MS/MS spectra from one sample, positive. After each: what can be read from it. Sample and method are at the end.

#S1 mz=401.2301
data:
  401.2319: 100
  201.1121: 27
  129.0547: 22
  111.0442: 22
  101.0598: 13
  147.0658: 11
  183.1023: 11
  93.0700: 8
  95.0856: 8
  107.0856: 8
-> Small ions: 129.0547 C6H9O3+, 111.0442 C6H7O2+, 107.0856 C8H11+, 101.0598 C5H9O2+, 95.0856 C7H11+, 93.0700 C7H9+. Tentative formulas, best first: C17H38O8P+ (85% of fragment height). Retention 523 s.

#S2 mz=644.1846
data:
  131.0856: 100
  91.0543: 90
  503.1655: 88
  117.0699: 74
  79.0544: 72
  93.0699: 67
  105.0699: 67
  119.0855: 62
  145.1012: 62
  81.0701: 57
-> Precursor loses C2H8NO4P to 503.1655. Small ions: 145.1012 C11H13+, 131.0856 C10H11+, 119.0855 C9H11+, 117.0699 C9H9+, 105.0699 C8H9+, 93.0699 C7H9+, 91.0543 C7H7+, 81.0701 C6H9+, 79.0544 C6H7+. Possible markers: 91.0543 (benzyl or tropylium). Retention 543 s.

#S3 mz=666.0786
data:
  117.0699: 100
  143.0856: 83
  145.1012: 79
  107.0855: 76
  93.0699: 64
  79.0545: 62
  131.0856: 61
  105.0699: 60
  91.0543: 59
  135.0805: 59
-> Tentative formulas, best first: C23H24NO22+ (96% of fragment height). Under C23H24NO22+: assigned ions: 145.1012 C11H13+, 143.0856 C11H11+, 135.0805 C9H11O+, 131.0856 C10H11+, 117.0699 C9H9+, 107.0855 C8H11+, 105.0699 C8H9+, 93.0699 C7H9+, 91.0543 C7H7+, 79.0545 C6H7+. Retention 505 s.

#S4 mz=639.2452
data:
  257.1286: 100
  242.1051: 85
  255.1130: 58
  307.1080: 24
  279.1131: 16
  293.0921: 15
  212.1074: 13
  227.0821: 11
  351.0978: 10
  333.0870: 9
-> Tentative formulas, best first: C35H35N4O8+ (100% of fragment height). Retention 470 s.

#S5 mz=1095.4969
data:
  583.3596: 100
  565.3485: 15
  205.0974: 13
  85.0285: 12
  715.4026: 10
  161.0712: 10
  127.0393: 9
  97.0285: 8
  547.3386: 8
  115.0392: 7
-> Small ions: 127.0393 C6H7O3+, 115.0392 C5H7O3+, 97.0285 C5H5O2+, 85.0285 C4H5O2+. Retention 454 s.

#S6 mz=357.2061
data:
  91.0576: 100
  357.2069: 79  # C22H29O4+ precursor
  151.0755: 50  # C9H11O2+
  177.0911: 45  # C11H13O2+ (C11H16O2 lost)
  131.0857: 31  # C10H11+
  165.0912: 31  # C10H13O2+ (C12H16O2 lost)
  342.9976: 25
  159.0807: 25  # C11H11O+ (C11H18O3 lost)
  324.9867: 24
  133.1012: 23  # C10H13+
-> Ion formula C22H29O4+; adduct and structure open. Retention 486 s.

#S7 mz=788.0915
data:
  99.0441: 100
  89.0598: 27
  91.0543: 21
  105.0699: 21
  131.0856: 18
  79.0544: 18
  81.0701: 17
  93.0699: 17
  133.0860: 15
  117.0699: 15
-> Small ions: 133.0860 C6H13O3+, 131.0856 C10H11+, 117.0699 C9H9+, 105.0699 C8H9+, 99.0441 C5H7O2+, 93.0699 C7H9+, 91.0543 C7H7+, 89.0598 C4H9O2+, 81.0701 C6H9+, 79.0544 C6H7+. Possible markers: 133.0860 (polyethylene glycol unit), 91.0543 (benzyl or tropylium), 89.0598 (polyethylene glycol unit). Retention 508 s.

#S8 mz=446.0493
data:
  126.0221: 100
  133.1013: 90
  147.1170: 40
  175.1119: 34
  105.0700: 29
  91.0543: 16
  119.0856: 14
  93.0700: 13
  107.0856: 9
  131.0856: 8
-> Small ions: 147.1170 C11H15+, 133.1013 C10H13+, 131.0856 C10H11+, 119.0856 C9H11+, 107.0856 C8H11+, 105.0700 C8H9+, 93.0700 C7H9+, 91.0543 C7H7+. Possible markers: 91.0543 (benzyl or tropylium). Retention 449 s.

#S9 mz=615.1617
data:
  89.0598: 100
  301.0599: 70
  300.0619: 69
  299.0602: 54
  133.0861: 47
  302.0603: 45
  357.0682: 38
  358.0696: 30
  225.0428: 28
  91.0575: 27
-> Small ions: 133.0861 C6H13O3+, 89.0598 C4H9O2+. Possible markers: 133.0861 (polyethylene glycol unit), 89.0598 (polyethylene glycol unit). Retention 757 s.

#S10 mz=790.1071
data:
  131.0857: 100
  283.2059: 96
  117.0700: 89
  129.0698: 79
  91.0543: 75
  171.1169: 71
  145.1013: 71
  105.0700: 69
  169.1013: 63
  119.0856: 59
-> Small ions: 171.1169 C13H15+, 169.1013 C13H13+, 145.1013 C11H13+, 131.0857 C10H11+, 129.0698 C10H9+, 119.0856 C9H11+, 117.0700 C9H9+, 105.0700 C8H9+, 91.0543 C7H7+. Possible markers: 91.0543 (benzyl or tropylium). Retention 561 s.

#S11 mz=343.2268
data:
  240.2323: 100
  131.0855: 34  # C10H11+
  105.0699: 30  # C8H9+
  93.0699: 30  # C7H9+
  91.0542: 30  # C7H7+
  81.0700: 30  # C6H9+
  169.1011: 29  # C13H13+ (C9H18O3 lost)
  343.2273: 29  # C22H31O3+ precursor
  119.0855: 28  # C9H11+
  325.2157: 27  # C22H29O2+ (H2O lost)
-> Ion formula C22H31O3+; adduct and structure open. Retention 514 s.
Chance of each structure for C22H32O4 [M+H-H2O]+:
  0.15 Iloprost, CC#CCC(C)C(O)C=CC1C(O)CC2CC(=CCCCC(=O)O)CC21
  0.85 none of these

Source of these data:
Source given for the study: environmental samples
MS platform: Q Exactive
Study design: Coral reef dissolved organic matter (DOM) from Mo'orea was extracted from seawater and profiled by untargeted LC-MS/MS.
Setting: coral reef, Mo'orea
Method: Q Exactive LC-MS/MS, PPL extract
Material: seawater DOM (PPL extract)
Project: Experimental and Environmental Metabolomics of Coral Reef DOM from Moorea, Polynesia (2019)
